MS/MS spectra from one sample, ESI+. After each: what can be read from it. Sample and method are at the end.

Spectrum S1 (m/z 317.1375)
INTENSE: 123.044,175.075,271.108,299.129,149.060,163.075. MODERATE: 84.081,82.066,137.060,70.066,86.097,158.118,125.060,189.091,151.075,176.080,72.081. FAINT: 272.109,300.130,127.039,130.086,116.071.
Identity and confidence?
Precursor loses H2O to 299.129. Fragments with one fitting formula: 158.118 C8H16NO2+, 125.060 C7H9O2+, 123.044 C7H7O2+, 86.097 C5H12N+, 84.081 C5H10N+, 82.066 C5H8N+, 72.081 C4H10N+, 70.066 C4H8N+. RT = 149 s

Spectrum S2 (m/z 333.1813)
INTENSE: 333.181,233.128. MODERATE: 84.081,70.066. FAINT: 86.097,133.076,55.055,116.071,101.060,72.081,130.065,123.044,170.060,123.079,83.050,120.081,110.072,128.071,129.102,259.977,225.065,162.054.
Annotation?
Fragments with one fitting formula: 133.076 C8H9N2+, 130.065 C9H8N+, 123.044 C7H7O2+, 120.081 C8H10N+, 116.071 C5H10NO2+, 110.072 C5H8N3+, 101.060 C5H9O2+, 86.097 C5H12N+, 84.081 C5H10N+, 83.050 C5H7O+, 72.081 C4H10N+, 70.066 C4H8N+, 55.055 C4H7+. Ranked ion formulas (unconfirmed): C18H25N2O4+ 0.23. RT = 148 s

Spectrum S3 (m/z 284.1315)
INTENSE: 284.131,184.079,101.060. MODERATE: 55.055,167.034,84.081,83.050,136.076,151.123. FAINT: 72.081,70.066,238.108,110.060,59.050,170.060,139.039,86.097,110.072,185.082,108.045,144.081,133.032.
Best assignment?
Ranked ion formulas (unconfirmed): C14H22NO3S+ 0.75. The first would be C14H21NO3S as [M+H]+. Under C14H22NO3S+: fragment formulas: 184.079 C9H14NOS+, 170.060 C11H8NO+, 139.039 C7H7O3+, 136.076 C8H10NO+, 110.060 C6H8NO+, 101.060 C5H9O2+, 84.081 C5H10N+, 83.050 C5H7O+, 72.081 C4H10N+, 70.066 C4H8N+, 59.050 C3H7O+, 55.055 C4H7+. RT = 151 s

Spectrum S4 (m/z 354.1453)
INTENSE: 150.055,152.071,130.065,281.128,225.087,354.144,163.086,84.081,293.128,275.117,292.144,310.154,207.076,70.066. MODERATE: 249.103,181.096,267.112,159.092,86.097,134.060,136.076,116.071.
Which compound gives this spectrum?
Likely formula C19H19N3O4 ([M+H]+, ion C19H20N3O4+). (p = 0.86). RT = 150 s.
Structure candidates for C19H19N3O4 [M+H]+, most likely first: Cc1ncc(CO)c(C2NC(C(=O)O)Cc3c2[nH]c2ccccc32)c1O 46%; Cc1ncc(CO)c(C=NC(Cc2c[nH]c3ccccc23)C(=O)O)c1O 9%; O=C(O)C1=CC(=CC=NC(Cc2c[nH]c3ccccc23)C(=O)O)CCN1 3%; not listed 42%
Peak assignments: 354.144 C19H20N3O4+ precursor; 293.128 C18H17N2O2+ (CH3NO2 lost); 292.144 C18H18N3O+ (CH2O3 lost); 281.128 C17H17N2O2+ (C2H3NO2 lost); 275.117 C18H15N2O+ (CH5NO3 lost); 267.112 C16H15N2O2+ (C3H5NO2 lost); 249.103 C16H13N2O+; 225.087 C10H13N2O4+; 163.086 C9H11N2O+; 159.092 C10H11N2+; 152.071 C8H10NO2+; 150.055 C8H8NO2+; 136.076 C8H10NO+; 134.060 C8H8NO+; 130.065 C9H8N+; 116.071 C5H10NO2+; 86.097 C5H12N+; 84.081 C5H10N+; 70.066 C4H8N+

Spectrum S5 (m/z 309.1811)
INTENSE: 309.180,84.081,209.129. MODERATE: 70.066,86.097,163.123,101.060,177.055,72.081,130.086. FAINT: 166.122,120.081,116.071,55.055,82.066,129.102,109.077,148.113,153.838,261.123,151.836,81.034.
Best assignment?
Best ion formula, uncertain: C16H25N2O4+. This scan alone may not settle the call. (p = 0.77). RT = 150 s.
Peak assignments: 309.180 C16H25N2O4+ precursor; 261.123 C14H17N2O3+ (C2H8O lost); 209.129 C11H17N2O2+; 177.055 C10H9O3+; 166.122 C10H16NO+; 163.123 C10H15N2+; 148.113 C10H14N+; 130.086 C6H12NO2+; 129.102 C6H13N2O+; 120.081 C8H10N+; 116.071 C5H10NO2+; 109.077 C6H9N2+; 101.060 C5H9O2+; 86.097 C5H12N+; 84.081 C5H10N+; 82.066 C5H8N+; 81.034 C5H5O+; 72.081 C4H10N+; 70.066 C4H8N+; 55.055 C4H7+

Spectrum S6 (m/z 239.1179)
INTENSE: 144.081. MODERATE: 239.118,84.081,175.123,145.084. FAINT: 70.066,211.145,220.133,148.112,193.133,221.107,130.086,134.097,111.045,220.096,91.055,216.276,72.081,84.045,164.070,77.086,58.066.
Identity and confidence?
Best ion formula, uncertain: C15H15N2O+. This spectrum alone may not be enough to confirm it. (p = 0.71). RT = 150 s.
Peak assignments: 239.118 C15H15N2O+ precursor; 144.081 C10H10N+ (C5H5NO lost); 84.081 C5H10N+

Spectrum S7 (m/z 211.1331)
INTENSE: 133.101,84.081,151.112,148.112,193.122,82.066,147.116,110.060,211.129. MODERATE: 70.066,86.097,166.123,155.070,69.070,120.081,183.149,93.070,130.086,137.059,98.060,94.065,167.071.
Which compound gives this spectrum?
Precursor loses C4H8 to 155.070, C2H4O2 to 151.112. Fragments with one fitting formula: 167.071 C9H11O3+, 166.123 C10H16NO+, 148.112 C10H14N+, 133.101 C10H13+, 93.070 C7H9+, 86.097 C5H12N+, 69.070 C5H9+. RT = 149 s

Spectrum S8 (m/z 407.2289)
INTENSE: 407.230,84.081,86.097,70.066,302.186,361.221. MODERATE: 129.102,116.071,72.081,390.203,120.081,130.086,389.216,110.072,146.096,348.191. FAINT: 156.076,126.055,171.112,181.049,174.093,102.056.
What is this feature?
Best ion formula, uncertain: C20H31N4O5+. Another ion of the same compound would help confirm this. (p = 0.56). RT = 148 s.
Peak assignments: 407.230 C20H31N4O5+ precursor; 390.203 C20H28N3O5+ (NH3 lost); 348.191 C18H26N3O4+ (C2H5NO lost); 302.186 C17H24N3O2+; 171.112 C8H15N2O2+; 146.096 C10H12N+; 130.086 C6H12NO2+; 129.102 C6H13N2O+; 126.055 C6H8NO2+; 120.081 C8H10N+; 116.071 C5H10NO2+; 110.072 C5H8N3+; 102.056 C4H8NO2+; 86.097 C5H12N+; 84.081 C5H10N+; 72.081 C4H10N+; 70.066 C4H8N+

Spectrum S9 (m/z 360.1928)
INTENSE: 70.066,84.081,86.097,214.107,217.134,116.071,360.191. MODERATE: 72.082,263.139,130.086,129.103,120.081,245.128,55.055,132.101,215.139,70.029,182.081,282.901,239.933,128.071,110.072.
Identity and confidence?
Likely formula C19H25N3O4 ([M+H]+, ion C19H26N3O4+). (p = 0.83). RT = 147 s.
Structure candidates for C19H25N3O4 [M+H]+, most likely first: Pro-Phe-Pro, O=C(NC(Cc1ccccc1)C(=O)N1CCCC1C(=O)O)C1CCCN1 49%; Phe-Pro-Pro, NC(Cc1ccccc1)C(=O)N1CCCC1C(=O)N1CCCC1C(=O)O 6%; not listed 45%
Peak assignments: 360.191 C19H26N3O4+ precursor; 263.139 C14H19N2O3+ (C5H7NO lost); 245.128 C14H17N2O2+; 217.134 C13H17N2O+; 215.139 C10H19N2O3+; 182.081 C9H12NO3+; 132.101 C6H14NO2+; 130.086 C6H12NO2+; 129.103 C6H13N2O+; 128.071 C6H10NO2+; 120.081 C8H10N+; 116.071 C5H10NO2+; 110.072 C5H8N3+; 86.097 C5H12N+; 84.081 C5H10N+; 72.082 C4H10N+; 70.066 C4H8N+; 70.029 C3H4NO+; 55.055 C4H7+

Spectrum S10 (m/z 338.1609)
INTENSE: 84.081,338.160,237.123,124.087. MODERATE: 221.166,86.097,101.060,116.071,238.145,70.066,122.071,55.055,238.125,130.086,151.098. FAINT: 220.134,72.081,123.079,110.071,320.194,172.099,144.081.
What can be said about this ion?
Fragments with one fitting formula: 130.086 C6H12NO2+, 124.087 C6H10N3+, 122.071 C6H8N3+, 116.071 C5H10NO2+, 101.060 C5H9O2+, 86.097 C5H12N+, 84.081 C5H10N+, 70.066 C4H8N+, 55.055 C4H7+. Ranked ion formulas (unconfirmed): C18H20N5O2+ 0.40. RT = 148 s

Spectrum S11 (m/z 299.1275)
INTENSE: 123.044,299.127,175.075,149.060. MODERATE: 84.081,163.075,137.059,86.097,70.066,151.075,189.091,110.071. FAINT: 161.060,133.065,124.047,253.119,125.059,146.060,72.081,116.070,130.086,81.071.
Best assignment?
Fragments with one fitting formula: 123.044 C7H7O2+, 110.071 C5H8N3+, 86.097 C5H12N+, 84.081 C5H10N+, 70.066 C4H8N+. RT = 149 s

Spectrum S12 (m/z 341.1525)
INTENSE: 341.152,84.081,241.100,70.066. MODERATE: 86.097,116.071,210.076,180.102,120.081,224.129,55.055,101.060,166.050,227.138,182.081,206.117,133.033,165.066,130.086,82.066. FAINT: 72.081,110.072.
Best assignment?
Ranked ion formulas (unconfirmed): C16H25N2O4S+ 0.57. The first would be C16H24N2O4S as [M+H]+. Under C16H25N2O4S+: fragment formulas: 241.100 C11H17N2O2S+, 224.129 C12H18NO3+, 210.076 C10H12NO4+, 206.117 C12H16NO2+, 182.081 C9H12NO3+, 180.102 C10H14NO2+, 166.050 C8H8NO3+, 165.066 C8H9N2O2+, 133.033 C5H9O2S+, 130.086 C6H12NO2+, 120.081 C8H10N+, 116.071 C5H10NO2+, 101.060 C5H9O2+, 86.097 C5H12N+, 84.081 C5H10N+, 82.066 C5H8N+, 72.081 C4H10N+, 70.066 C4H8N+, 55.055 C4H7+. RT = 151 s

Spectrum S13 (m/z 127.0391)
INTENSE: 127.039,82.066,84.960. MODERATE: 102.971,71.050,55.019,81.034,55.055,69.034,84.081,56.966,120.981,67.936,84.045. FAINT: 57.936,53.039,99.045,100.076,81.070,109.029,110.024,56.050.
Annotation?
Precursor loses CO to 99.045, CH2O2 to 81.034, C2H2O3 to 53.039. Fragments with one fitting formula: 109.029 C6H5O2+, 99.045 C5H7O2+, 81.034 C5H5O+, 71.050 C4H7O+, 69.034 C4H5O+, 55.055 C4H7+, 55.019 C3H3O+, 53.039 C4H5+. RT = 147 s

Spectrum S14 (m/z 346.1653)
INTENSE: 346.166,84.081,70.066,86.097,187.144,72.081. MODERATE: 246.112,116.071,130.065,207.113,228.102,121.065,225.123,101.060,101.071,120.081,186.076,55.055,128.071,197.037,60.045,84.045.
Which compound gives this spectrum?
Fragments with one fitting formula: 130.065 C9H8N+, 128.071 C6H10NO2+, 121.065 C8H9O+, 120.081 C8H10N+, 116.071 C5H10NO2+, 101.071 C4H9N2O+, 101.060 C5H9O2+, 86.097 C5H12N+, 84.081 C5H10N+, 84.045 C4H6NO+, 72.081 C4H10N+, 70.066 C4H8N+, 60.045 C2H6NO+, 55.055 C4H7+. RT = 149 s

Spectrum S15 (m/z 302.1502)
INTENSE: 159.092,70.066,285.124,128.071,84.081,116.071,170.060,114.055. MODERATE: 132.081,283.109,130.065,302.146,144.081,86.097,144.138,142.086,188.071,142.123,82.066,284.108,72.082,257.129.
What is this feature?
Likely trp-pro, NC(Cc1c[nH]c2ccccc12)C(=O)N1CCCC1C(=O)O or a close isomer (C16H19N3O3, [M+H]+). (p = 0.88). RT = 148 s.
Structure candidates for C16H19N3O3 [M+H]+, most likely first: trp-pro, NC(Cc1c[nH]c2ccccc12)C(=O)N1CCCC1C(=O)O 88%; not listed 12%
Peak assignments: 285.124 C16H17N2O3+ (NH3 lost); 257.129 C15H17N2O2+ (CH3NO lost); 188.071 C11H10NO2+; 170.060 C11H8NO+; 159.092 C10H11N2+; 144.081 C10H10N+; 142.123 C8H16NO+; 142.086 C7H12NO2+; 132.081 C9H10N+; 130.065 C9H8N+; 128.071 C6H10NO2+; 116.071 C5H10NO2+; 114.055 C5H8NO2+; 86.097 C5H12N+; 84.081 C5H10N+; 82.066 C5H8N+; 72.082 C4H10N+; 70.066 C4H8N+

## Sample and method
Organism or sample type: Rattus norvegicus
Mass spectrometer: Q Exactive
This injection: time: time point 1; extract: methanol-water methanol-water (1:1); treatment: prebiotic diet (GOS and polydextrose); latitude and longitude as deposited: 42.06 N, 87.67 W; method: C18 reverse phase, positive mode, Q Exactive; strain: Sprague Dawley; material: feces
Project: ONR Primary - Stool and Plasma
Tags: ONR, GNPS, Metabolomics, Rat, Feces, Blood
